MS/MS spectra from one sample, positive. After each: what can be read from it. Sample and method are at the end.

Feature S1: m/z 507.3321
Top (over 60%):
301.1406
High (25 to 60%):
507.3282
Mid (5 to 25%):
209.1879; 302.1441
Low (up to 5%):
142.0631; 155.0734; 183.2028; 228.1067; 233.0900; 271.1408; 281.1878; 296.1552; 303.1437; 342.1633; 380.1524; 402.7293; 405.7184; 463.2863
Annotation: Best ion formula, uncertain: C27H48NaO7+. Another ion of the same compound would help confirm this. Much of the strong signal is not assigned to this ion. Eluted at 8.0 min.

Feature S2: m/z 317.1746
Top (over 60%):
149.0597 [C9H9O2+]
High (25 to 60%):
105.0326; 315.1558
Mid (5 to 25%):
150.0632; 177.1379
Low (up to 5%):
106.0350; 163.1105; 245.2317; 255.1475; 257.0709; 279.2411; 299.1586; 315.2698
Annotation: Best ion formula, uncertain: C17H26NaO4+. Confidence 0.67. Eluted at 6.4 min.

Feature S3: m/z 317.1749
Top (over 60%):
149.0600 [C9H9O2+]; 317.1720 [C17H26NaO4+ (precursor)]
Mid (5 to 25%):
105.0333 [C7H5O+]; 150.0633; 196.1709; 315.1567; 315.1999
Low (up to 5%):
219.0715; 269.1920; 274.1441
Annotation: Best ion formula, uncertain: C17H26NaO4+. Confidence 0.67. Eluted at 6.6 min.

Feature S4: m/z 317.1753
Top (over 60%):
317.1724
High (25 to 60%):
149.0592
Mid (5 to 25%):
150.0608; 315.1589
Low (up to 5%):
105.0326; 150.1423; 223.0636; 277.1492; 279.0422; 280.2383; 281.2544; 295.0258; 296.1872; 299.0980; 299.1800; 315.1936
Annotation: Best ion formula, uncertain: C17H26NaO4+. Another ion of the same compound would help confirm this. Confidence 0.86. Eluted at 6.6 min.

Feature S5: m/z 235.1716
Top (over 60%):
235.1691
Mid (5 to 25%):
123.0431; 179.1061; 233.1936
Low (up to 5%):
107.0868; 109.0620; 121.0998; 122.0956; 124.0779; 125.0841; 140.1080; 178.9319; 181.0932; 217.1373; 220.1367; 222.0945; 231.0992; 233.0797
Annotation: Best ion formula, uncertain: C15H23O2+. This scan alone may not settle the call. Eluted at 7.0 min.

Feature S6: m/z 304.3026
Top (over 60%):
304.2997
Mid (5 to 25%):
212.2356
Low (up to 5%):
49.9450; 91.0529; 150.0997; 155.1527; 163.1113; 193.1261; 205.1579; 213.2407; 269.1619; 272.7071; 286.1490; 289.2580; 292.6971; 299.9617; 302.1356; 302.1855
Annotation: Best ion formula, uncertain: C21H38N+. Eluted at 7.4 min.

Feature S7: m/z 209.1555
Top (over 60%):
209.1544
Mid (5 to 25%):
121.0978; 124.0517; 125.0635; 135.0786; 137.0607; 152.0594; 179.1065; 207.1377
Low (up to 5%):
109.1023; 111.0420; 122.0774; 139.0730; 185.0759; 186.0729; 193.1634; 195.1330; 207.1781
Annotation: Best ion formula, uncertain: C13H21O2+. This scan alone may not settle the call. Eluted at 6.7 min.

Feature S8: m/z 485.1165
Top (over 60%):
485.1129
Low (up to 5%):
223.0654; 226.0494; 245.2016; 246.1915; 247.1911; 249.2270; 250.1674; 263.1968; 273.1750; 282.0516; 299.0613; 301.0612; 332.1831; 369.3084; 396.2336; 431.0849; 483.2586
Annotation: Best ion formula, uncertain: C23H21F3N2NaO3S+. Another ion of the same compound would help confirm this. Eluted at 8.8 min.

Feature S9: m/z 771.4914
Top (over 60%):
771.4837 [C40H72N2O10P+ (precursor)]
Mid (5 to 25%):
57.0485; 179.1473; 184.0749; 315.1876; 375.2135; 443.1550 [C19H28N2O8P+]
Annotation: Likely the lipid PS 34:5 (C40H68NO10P, [M+NH4]+). Confidence 0.74. Eluted at 8.0 min.

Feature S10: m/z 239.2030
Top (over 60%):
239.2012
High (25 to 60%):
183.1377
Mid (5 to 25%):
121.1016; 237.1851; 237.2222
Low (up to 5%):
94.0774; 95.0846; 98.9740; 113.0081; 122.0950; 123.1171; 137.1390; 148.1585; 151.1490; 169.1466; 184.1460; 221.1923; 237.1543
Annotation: Best ion formula, uncertain: C15H27O2+. This scan alone may not settle the call. Eluted at 8.3 min.

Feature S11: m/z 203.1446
Top (over 60%):
203.1427 [C14H19O+ (precursor)]
High (25 to 60%):
170.1094
Mid (5 to 25%):
128.0593; 131.0853 [C10H11+ loss of C4H8O]; 141.0707 [C11H9+ loss of C3H10O]; 142.0772; 155.0848 [C12H11+ loss of C2H8O]; 156.0957; 157.0984; 159.0790 [C11H11O+ loss of C3H8]; 161.0949 [C11H13O+ loss of C3H6]; 163.0193; 165.1150; 169.1012 [C13H13+ loss of CH6O]; 173.0947 [C12H13O+ loss of C2H6]; 185.1328 [C14H17+ loss of H2O]; 201.0810; 201.2034
Annotation: Best ion formula, uncertain: C14H19O+. Confidence 0.60. Eluted at 7.3 min.

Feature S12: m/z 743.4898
Top (over 60%):
195.0033; 743.4798 [C38H73NaO10P+ (precursor)]
Mid (5 to 25%):
121.0979; 176.9911 [C3H7NaO5P+]; 184.0736; 237.2193; 289.1425; 313.2625; 339.2870; 341.2042; 433.3036; 549.4899; 550.4916; 575.4949; 603.5324 [C37H72NaO4+]
Low (up to 5%):
239.2386 [C16H31O+]; 419.2161; 740.5608
Annotation: Ion C38H73NaO10P+, likely [M+Na]+ of C38H73O10P; structure open. Confidence 0.79. Eluted at 8.8 min.

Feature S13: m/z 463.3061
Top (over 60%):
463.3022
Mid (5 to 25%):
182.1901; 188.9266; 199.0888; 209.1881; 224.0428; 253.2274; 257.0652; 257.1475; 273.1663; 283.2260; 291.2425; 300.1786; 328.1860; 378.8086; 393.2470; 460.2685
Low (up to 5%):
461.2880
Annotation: Best ion formula, uncertain: C27H43O6+. This scan alone may not settle the call. Eluted at 8.0 min.

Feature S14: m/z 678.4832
Top (over 60%):
678.4774 [C35H68NO11+ (precursor)]
High (25 to 60%):
291.2338 [C19H31O2+]; 365.1393; 661.4553 [C35H65O11+ loss of NH3]
Mid (5 to 25%):
133.0615; 135.1142; 280.1470; 309.2782 [C20H37O2+]; 331.2265 [C21H31O3+]; 337.1010; 349.2405; 357.2174 [C26H29O+]; 366.1410 [C14H24NO10+]; 375.2487; 401.2229; 460.2720 [C19H42NO11+]; 492.3626; 662.4567
Annotation: Best ion formula, uncertain: C35H68NO11+. This scan alone may not settle the call. Confidence 0.72. Eluted at 8.1 min.

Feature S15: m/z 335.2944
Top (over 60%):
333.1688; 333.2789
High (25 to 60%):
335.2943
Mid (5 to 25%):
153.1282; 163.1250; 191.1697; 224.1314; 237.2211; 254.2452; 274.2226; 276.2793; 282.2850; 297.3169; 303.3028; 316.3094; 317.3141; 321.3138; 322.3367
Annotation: Best ion formula, uncertain: C22H39O2+. Another ion of the same compound would help confirm this. Eluted at 9.1 min.

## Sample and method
Species: Cyanobacteria
Instrument: maXis
Preparation in this study: Crude extracts of field-collected cyanobacteria analysed by LC-MS/MS on a Bruker maXis instrument.
Method: maXis LC-MS/MS
Material: field-collected marine cyanobacteria crude extract
Title: Marine Cyanobacteria of Panamanian and Red Sea Origin
Tags: cyanobacteria
